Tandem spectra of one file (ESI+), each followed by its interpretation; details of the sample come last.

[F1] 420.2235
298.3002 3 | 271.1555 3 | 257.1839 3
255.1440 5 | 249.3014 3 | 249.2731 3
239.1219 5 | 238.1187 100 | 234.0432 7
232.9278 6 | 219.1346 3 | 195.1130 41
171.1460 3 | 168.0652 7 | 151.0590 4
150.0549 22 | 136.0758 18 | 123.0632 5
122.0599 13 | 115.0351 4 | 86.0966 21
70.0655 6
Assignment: By mass alone: 136.0758 C8H10NO+, 86.0966 C5H12N+, 70.0655 C4H8N+. Often a marker: 136.0758 (tyrosine immonium), 86.0966 (leucine or isoleucine immonium); isomers are possible. No formula scored well. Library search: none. Eluted at 0.5 min.

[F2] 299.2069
255.1527 10 | 254.1496 100 [C12H20N3O3+] | 212.1394 13 [C10H18N3O2+]
196.1161 6 | 195.1128 92 [C10H15N2O2+] | 194.1290 13 [C10H16N3O+]
187.1077 4 | 183.1495 3 | 167.1176 3
86.0964 3 | 70.0653 7 [C4H8N+]
Assignment: Best ion formula, uncertain: C14H27N4O3+. Eluted at 0.7 min.

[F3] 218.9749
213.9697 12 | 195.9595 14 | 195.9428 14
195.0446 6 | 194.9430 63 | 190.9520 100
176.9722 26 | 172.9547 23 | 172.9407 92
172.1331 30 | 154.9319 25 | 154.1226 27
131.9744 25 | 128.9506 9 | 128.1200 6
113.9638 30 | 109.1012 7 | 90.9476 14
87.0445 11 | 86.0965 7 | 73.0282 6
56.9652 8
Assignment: Reads as inorganic or metal-containing ion. Eluted at 1.0 min.

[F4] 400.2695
374.7408 3 | 348.2260 16 | 347.2226 100 [C21H31O4+]
330.2164 4 | 329.2113 50 [C21H29O3+] | 311.2008 19 [C21H27O2+]
283.2056 7 [C20H27O+] | 278.0996 3 | 265.1948 4
187.1102 3 | 165.0907 4 | 159.1169 18 [C12H15+]
147.1152 3 | 145.1007 4 [C11H13+] | 129.0547 4 [C6H9O3+]
110.0714 5 | 86.0967 15 | 84.0808 6
81.0699 4 | 72.0810 7 | 71.0860 3
70.0655 15 | 55.9204 2 | 55.0601 3
Assignment: Likely formula C21H34O6 ([M+NH4]+, ion C21H38NO6+). Eluted at 2.3 min.

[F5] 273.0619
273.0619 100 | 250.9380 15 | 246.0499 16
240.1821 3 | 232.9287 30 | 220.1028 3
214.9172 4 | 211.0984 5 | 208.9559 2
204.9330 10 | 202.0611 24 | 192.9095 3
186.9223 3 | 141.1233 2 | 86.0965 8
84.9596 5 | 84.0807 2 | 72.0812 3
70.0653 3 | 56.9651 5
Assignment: Reads as metal adduct ion. Eluted at 2.5 min.

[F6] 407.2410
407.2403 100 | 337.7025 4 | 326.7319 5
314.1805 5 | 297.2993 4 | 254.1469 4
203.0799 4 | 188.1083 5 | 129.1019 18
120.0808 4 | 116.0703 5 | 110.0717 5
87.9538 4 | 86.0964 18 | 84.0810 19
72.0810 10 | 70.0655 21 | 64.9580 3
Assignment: By mass alone: 120.0808 C8H10N+, 116.0703 C5H10NO2+, 86.0964 C5H12N+, 84.0810 C5H10N+, 72.0810 C4H10N+, 70.0655 C4H8N+. Often a marker: 120.0808 (phenylalanine immonium), 86.0964 (leucine or isoleucine immonium), 84.0810 (lysine or pipecolate immonium); isomers are possible. No formula scored well. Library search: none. Eluted at 2.5 min.

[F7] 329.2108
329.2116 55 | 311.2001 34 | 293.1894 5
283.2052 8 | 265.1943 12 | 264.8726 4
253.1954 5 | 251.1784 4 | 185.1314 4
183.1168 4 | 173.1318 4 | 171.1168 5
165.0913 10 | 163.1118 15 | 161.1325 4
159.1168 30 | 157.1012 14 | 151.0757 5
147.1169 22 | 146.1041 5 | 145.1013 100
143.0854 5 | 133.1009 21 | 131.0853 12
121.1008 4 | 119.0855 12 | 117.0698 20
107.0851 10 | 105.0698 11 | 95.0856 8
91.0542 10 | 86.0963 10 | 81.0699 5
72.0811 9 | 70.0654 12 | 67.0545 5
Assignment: Neutral losses: H2O to 311.2001, CH2O2 + H2O to 265.1943. By mass alone: 171.1168 C13H15+, 159.1168 C12H15+, 157.1012 C12H13+, 147.1169 C11H15+, 145.1013 C11H13+, 143.0854 C11H11+, 133.1009 C10H13+, 131.0853 C10H11+, 119.0855 C9H11+, 117.0698 C9H9+, 107.0851 C8H11+, 105.0698 C8H9+, 95.0856 C7H11+, 91.0542 C7H7+, 86.0963 C5H12N+, 72.0811 C4H10N+, 70.0654 C4H8N+. No formula scored well. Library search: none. Eluted at 2.7 min.

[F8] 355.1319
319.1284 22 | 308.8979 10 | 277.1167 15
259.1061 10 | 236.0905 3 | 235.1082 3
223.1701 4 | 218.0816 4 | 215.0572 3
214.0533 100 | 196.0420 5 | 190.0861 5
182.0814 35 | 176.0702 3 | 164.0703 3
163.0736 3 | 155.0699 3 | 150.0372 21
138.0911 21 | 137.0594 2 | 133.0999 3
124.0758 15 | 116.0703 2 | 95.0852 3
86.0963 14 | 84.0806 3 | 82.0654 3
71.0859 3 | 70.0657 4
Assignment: By mass alone: 124.0758 C7H10NO+, 86.0963 C5H12N+. Tentative formulas, best first: C16H23N2O5S+, score 0.18. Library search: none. Eluted at 2.9 min.

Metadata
Organism or sample type: Mus musculus
Instrument: Q Exactive
Study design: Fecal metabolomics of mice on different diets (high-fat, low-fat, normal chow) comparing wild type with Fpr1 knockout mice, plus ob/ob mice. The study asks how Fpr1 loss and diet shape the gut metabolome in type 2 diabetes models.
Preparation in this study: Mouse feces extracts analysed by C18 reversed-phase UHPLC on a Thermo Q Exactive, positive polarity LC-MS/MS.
This injection: material: feces; genotype: Fpr1 knockout; medium: high-fat diet
Data set: SEED - Fpr1
Repository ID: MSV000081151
